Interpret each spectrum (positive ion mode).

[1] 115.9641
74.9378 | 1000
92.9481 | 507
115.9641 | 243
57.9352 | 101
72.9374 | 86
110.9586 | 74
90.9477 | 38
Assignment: Reads as inorganic or metal-containing ion. RT = 12.0 min

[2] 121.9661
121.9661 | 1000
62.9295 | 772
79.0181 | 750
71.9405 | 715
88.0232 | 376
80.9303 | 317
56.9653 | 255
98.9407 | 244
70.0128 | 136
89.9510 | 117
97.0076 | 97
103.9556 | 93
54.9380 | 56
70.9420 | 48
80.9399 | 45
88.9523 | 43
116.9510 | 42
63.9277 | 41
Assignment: Reads as inorganic or metal-containing ion. RT = 11.9 min

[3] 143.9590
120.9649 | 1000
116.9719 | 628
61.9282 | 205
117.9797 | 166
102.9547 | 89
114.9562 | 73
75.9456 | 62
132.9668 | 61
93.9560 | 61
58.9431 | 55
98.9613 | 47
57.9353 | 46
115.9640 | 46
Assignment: Reads as inorganic or metal-containing ion. RT = 11.9 min

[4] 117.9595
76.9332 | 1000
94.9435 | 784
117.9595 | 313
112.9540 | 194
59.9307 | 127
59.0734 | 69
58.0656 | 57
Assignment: Reads as inorganic or metal-containing ion. RT = 12.0 min

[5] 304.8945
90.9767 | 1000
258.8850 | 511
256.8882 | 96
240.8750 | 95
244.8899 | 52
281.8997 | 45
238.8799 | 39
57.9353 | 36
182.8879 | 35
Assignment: Reads as inorganic or metal-containing ion. RT = 11.9 min

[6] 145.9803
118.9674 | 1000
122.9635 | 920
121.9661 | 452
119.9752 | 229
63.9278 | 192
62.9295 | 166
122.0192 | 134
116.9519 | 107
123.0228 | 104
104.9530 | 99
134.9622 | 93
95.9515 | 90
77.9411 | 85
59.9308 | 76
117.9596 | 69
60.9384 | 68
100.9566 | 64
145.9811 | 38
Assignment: Reads as inorganic or metal-containing ion. RT = 11.9 min

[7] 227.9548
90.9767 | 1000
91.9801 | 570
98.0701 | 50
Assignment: Reads as inorganic or metal-containing ion. This scan alone may not settle the call. RT = 11.9 min

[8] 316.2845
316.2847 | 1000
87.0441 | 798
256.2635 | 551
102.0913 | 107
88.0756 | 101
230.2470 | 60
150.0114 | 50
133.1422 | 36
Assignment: [M+H]+ of C18H37NO3; a weak lead is 2-[dodecyl(2-hydroxyethyl)amino]ethyl acetate, CCCCCCCCCCCCN(CCO)CCOC(C)=O or something close to it. RT = 11.9 min.
Structure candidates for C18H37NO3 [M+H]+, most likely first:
- 2-[dodecyl(2-hydroxyethyl)amino]ethyl acetate, CCCCCCCCCCCCN(CCO)CCOC(C)=O (0.36)
- something else (0.64)
Peak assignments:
- 87.0441 C4H7O2+
- 88.0756 C4H10NO+
- 102.0913 C5H12NO+
- 230.2470 C14H32NO+ (loss of C4H6O2)
- 256.2635 C16H34NO+ (loss of C2H4O2)
- 316.2847 C18H38NO3+ precursor

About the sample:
Source given for the study: environmental samples
MS platform: Q Exactive
Sample: method: C18 reversed-phase, positive mode, Q Exactive DDA; material: permafrost soil
Project: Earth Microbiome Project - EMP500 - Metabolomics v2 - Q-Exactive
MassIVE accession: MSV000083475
